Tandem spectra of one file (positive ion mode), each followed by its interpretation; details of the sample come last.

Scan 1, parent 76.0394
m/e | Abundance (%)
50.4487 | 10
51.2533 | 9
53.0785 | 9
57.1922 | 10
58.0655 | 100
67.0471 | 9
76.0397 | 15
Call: Ion formula probably C2H6NO2+. Some main peaks are unassigned, so the spectrum may be mixed. Elutes at 24.2 min. Energy setting: 53.

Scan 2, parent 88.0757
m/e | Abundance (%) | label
55.0268 | 2 | 
70.0653 | 31 | C4H8N+ (loss of H2O)
71.0128 | 16 | 
88.0758 | 100 | C4H10NO+ (precursor)
Call: Likely formula C4H9NO ([M+H]+, ion C4H10NO+). Elutes at 24.2 min. Energy setting: 53.
Chance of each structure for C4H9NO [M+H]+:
2-(1-Aziridinyl)ethanol, OCCN1CC1, p=0.26
1-aminocyclobutan-1-ol, NC1(O)CCC1, p=0.05
other, p=0.69

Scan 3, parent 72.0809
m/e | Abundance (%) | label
56.0498 | 8 | C3H6N+ (loss of CH4)
57.0577 | 18 | 
62.3276 | 2 | 
62.8006 | 2 | 
70.0654 | 6 | 
72.0809 | 100 | C4H10N+ (precursor)
Call: Ion formula C4H10N+; adduct and structure open. Elutes at 24.3 min. Energy setting: 53.

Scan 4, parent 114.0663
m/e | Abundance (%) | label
72.0444 | 1 | C3H6NO+ (loss of CH2N2)
86.0714 | 7 | C3H8N3+ (loss of CO)
104.0819 | 3 | 
114.0664 | 100 | C4H8N3O+ (precursor)
Call: [M+H]+ of C4H7N3O, probably Creatinine, CN1CC(=O)NC1=N. Elutes at 24.3 min. Energy setting: 53.
Chance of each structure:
Creatinine, CN1CC(=O)NC1=N as [M+H]+, p=0.71
Creatine, CN(CC(=O)O)C(=N)N as [M+H-H2O]+, p=0.05
other, p=0.24

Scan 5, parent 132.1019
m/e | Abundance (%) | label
69.0700 | 8 | C5H9+ (loss of CH5NO2)
86.0603 | 6 | C4H8NO+ (loss of C2H6O)
86.0966 | 100 | C5H12N+ (loss of CH2O2)
90.0552 | 5 | C3H8NO2+ (loss of C3H6)
Call: [M+H]+ of C6H13NO2; a weak lead is Leucine, CC(C)CC(N)C(=O)O or something close to it. Elutes at 24.3 min. Energy setting: 53.
Chance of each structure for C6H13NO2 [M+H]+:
Leucine, CC(C)CC(N)C(=O)O, p=0.27
Isoleucine, CCC(C)C(N)C(=O)O, p=0.09
other, p=0.64

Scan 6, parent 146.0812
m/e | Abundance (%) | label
58.0653 | 18 | C3H8N+ (loss of C3H4O3)
62.9292 | 100 | 
64.0158 | 53 | 
72.0811 | 42 | C4H10N+ (loss of C2H2O3)
82.0650 | 23 | C5H8N+ (loss of CH2O2 + H2O)
84.0444 | 16 | C4H6NO+ (loss of C2H6O2)
105.0692 | 20 | 
121.9659 | 25 | 
146.0813 | 21 | C6H12NO3+ (precursor)
Call: Likely formula C6H11NO3 ([M+H]+, ion C6H12NO3+). Elutes at 24.3 min. Energy setting: 53.
Chance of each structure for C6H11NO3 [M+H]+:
O=C(O)C1CCC(O)CN1, p=0.07
3-amino-4-methyl-2-oxopentanoic acid, CC(C)C(N)C(=O)C(=O)O, p=0.05
2-formamido-3-methylbutanoic acid, CC(C)C(NC=O)C(=O)O, p=0.05
other, p=0.83

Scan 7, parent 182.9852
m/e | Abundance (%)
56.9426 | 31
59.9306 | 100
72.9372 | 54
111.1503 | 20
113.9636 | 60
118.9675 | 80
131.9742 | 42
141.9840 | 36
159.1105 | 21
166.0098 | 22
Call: Reads as inorganic or metal-containing ion. Elutes at 24.3 min. Energy setting: 53.

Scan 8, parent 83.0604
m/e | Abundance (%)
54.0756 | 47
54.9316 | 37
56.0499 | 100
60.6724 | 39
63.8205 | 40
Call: Likely formula C4H6N2 ([M+H]+, ion C4H7N2+). Some main peaks are unassigned, so the spectrum may be mixed. Elutes at 24.2 min. Energy setting: 53.

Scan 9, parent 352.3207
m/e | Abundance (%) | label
55.0545 | 8 | C4H7+
67.0544 | 30 | C5H7+
69.0701 | 4 | C5H9+
70.0654 | 13 | C4H8N+
72.0809 | 98 | C4H10N+
79.0543 | 8 | C6H7+
81.0699 | 17 | C6H9+
90.0914 | 17 | C4H12NO+
91.0542 | 4 | C7H7+
95.0857 | 5 | C7H11+
114.0663 | 7 | 
352.3214 | 100 | C22H42NO2+ (precursor)
Call: [M+H]+ of C22H41NO2; a weak lead is 2-(dimethylamino)ethyl (9Z,12Z)-octadeca-9,12-dienoate, CCCCCC=CCC=CCCCCCCCC(=O)OCCN(C)C or something close to it. Elutes at 24.2 min. Energy setting: 53.
Chance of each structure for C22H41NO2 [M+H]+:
2-(dimethylamino)ethyl (9Z,12Z)-octadeca-9,12-dienoate, CCCCCC=CCC=CCCCCCCCC(=O)OCCN(C)C, p=0.56
N-(1-hydroxybutan-2-yl)octadeca-9,12-dienamide, CCCCCC=CCC=CCCCCCCCC(=O)NC(CC)CO, p=0.05
other, p=0.39

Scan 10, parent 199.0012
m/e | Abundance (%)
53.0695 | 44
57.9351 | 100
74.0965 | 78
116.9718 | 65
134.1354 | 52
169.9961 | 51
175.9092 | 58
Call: Reads as inorganic or metal-containing ion. A better scan would help confirm this. Elutes at 24.2 min. Energy setting: 53.

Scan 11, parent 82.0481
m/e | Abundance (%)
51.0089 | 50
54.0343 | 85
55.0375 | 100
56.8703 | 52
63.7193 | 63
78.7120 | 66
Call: Ion formula C4H5N2+; adduct and structure open. What was isolated is the M+1 isotope of that ion. Elutes at 24.3 min. Energy setting: 53.

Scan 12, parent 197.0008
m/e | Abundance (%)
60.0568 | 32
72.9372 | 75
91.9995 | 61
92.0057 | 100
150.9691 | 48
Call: Reads as inorganic or metal-containing ion. A better scan would help confirm this. Elutes at 24.3 min. Energy setting: 53.

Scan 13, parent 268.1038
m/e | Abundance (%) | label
94.0398 | 5 | C4H4N3+
119.0354 | 16 | C5H3N4+
136.0620 | 100 | C5H6N5+ protonated adenine
137.0459 | 9 | C5H5N4O+
268.1044 | 16 | C10H14N5O4+ (precursor)
Call: [M+H]+ of C10H13N5O4, probably Adenosine, Nc1ncnc2c1ncn2C1OC(CO)C(O)C1O. Elutes at 24.3 min. Energy setting: 53.
Chance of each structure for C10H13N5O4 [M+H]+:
Adenosine, Nc1ncnc2c1ncn2C1OC(CO)C(O)C1O, p=0.84
other, p=0.16

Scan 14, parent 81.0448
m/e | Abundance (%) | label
53.9979 | 30 | 
54.0343 | 100 | C3H4N+ (loss of HCN)
81.0448 | 57 | C4H5N2+ (precursor)
Call: Likely formula C4H4N2 ([M+H]+, ion C4H5N2+). Elutes at 24.1 min. Energy setting: 53.
Chance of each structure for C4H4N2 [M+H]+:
Pyrimidine, c1cncnc1, p=0.29
Pyridazine, c1ccnnc1, p=0.07
Pyrazine, c1cnccn1, p=0.07
other, p=0.57

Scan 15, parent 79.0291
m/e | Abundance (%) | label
52.0186 | 100 | C3H2N+ (loss of HCN)
63.9979 | 7 | 
65.2500 | 8 | 
75.7209 | 8 | 
79.0292 | 14 | C4H3N2+ (precursor)
Call: Likely formula C4H2N2 ([M+H]+, ion C4H3N2+). Elutes at 24.1 min. Energy setting: 53.
Chance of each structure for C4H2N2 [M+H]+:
fumaronitrile, N#CC=CC#N, p=0.37
other, p=0.63

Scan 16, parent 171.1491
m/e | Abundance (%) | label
55.0545 | 31 | C4H7+
67.8888 | 12 | 
68.0610 | 11 | 
72.0445 | 100 | C3H6NO+ (loss of C6H13N)
84.0445 | 29 | C4H6NO+ (loss of C5H13N)
84.0808 | 26 | C5H10N+ (loss of C4H9NO)
89.0710 | 52 | C3H9N2O+ (loss of C6H10)
130.0502 | 26 | 
130.0864 | 26 | 
130.1591 | 25 | 
141.8189 | 13 | 
171.1496 | 73 | C9H19N2O+ (precursor)
Call: [M+H]+ of C9H18N2O; best candidate, uncertain: 3-Cyclohexyl-1,1-dimethylurea, CN(C)C(=O)NC1CCCCC1. Elutes at 24.1 min. Energy setting: 53.
Chance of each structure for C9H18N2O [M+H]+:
3-Cyclohexyl-1,1-dimethylurea, CN(C)C(=O)NC1CCCCC1, p=0.60
N,N,4,4,6-pentamethyl-5,6-dihydro-1,3-oxazin-2-amine, CC1CC(C)(C)N=C(N(C)C)O1, p=0.10
other, p=0.30

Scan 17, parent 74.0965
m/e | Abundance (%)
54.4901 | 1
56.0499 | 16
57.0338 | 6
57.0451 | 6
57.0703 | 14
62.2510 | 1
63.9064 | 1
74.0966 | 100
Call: Ion formula C4H12N+; adduct and structure open. Elutes at 24.3 min. Energy setting: 53.

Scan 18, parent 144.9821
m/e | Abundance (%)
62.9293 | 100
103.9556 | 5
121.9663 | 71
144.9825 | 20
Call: Reads as inorganic or metal-containing ion. Elutes at 24.2 min. Energy setting: 53.

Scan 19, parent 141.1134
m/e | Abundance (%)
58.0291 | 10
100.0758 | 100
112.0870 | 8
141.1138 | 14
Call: Ion formula C6H13N4+; adduct and structure open. Elutes at 24.1 min. Energy setting: 53.

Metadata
Sample origin: Mus musculus
MS platform: Thermo Q Exactive Orbitrap
Study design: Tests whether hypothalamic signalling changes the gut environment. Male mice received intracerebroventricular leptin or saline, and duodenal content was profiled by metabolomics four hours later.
Time: 4 h after injection
Treatment: intracerebroventricular leptin
Dose: 3 µg per mouse
Material: duodenum intestinal content
Sample metadata: sample source: Intestinal content
Dataset: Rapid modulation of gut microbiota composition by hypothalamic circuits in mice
